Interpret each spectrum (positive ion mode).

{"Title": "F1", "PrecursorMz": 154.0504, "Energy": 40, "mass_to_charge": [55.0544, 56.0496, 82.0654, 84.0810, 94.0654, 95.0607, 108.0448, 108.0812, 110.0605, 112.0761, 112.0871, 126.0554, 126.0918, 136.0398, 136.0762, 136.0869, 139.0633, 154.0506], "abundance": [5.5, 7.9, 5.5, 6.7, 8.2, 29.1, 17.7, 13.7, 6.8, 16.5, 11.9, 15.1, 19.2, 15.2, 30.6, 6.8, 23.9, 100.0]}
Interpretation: Likely formula C7H7NO3 ([M+H]+, ion C7H8NO3+).

{"Title": "F2", "PrecursorMz": 209.0921, "Energy": 30, "mass_to_charge": [70.0654, 72.0447, 84.0810, 87.0443, 114.0917, 120.0812, 121.0652, 123.0922, 132.0482, 137.1078, 163.0764, 163.0866, 167.0815, 181.0972, 191.0564, 191.0704, 191.0816, 209.0921], "abundance": [14.4, 10.0, 8.1, 8.0, 36.3, 16.8, 6.2, 7.9, 42.1, 16.9, 8.7, 10.8, 8.1, 13.7, 6.2, 6.8, 15.0, 100.0], "ion": ["C4H8N+", "C3H6NO+", "C5H10N+", "C4H7O2+", "", "C8H10N+ (loss of C2H3NO3)", "C8H9O+ (loss of C2H4N2O2)", "C7H11N2+ (loss of C3H2O3)", "", "C8H13N2+ (loss of C2O3)", "", "C9H11N2O+ (loss of CH2O2)", "C8H11N2O2+ (loss of C2H2O)", "C9H13N2O2+ (loss of CO)", "", "", "C10H11N2O2+ (loss of H2O)", "C10H13N2O3+ (precursor)"]}
Interpretation: Best ion formula, uncertain: C10H13N2O3+. Confidence 0.82.

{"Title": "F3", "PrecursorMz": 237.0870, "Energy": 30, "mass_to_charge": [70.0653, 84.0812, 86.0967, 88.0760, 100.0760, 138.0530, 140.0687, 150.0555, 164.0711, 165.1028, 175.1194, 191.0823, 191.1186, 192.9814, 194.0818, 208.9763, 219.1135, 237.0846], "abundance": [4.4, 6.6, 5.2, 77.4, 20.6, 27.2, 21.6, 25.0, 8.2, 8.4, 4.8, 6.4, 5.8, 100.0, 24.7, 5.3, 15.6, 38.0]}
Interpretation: Best ion formula, uncertain: C11H13N2O4+. This scan alone may not settle the call.

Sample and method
Instrument: Thermo Orbitrap Exploris 480
Sample metadata: material: feces; clinical group: healthy control; extract: 50% methanol, C18 solid phase extraction; chromatography: Reversed phase; CORTECS UPLC T3 (50 x 2.1mm, 1.6um); sample source: Fecal sample; condition: Control
Project: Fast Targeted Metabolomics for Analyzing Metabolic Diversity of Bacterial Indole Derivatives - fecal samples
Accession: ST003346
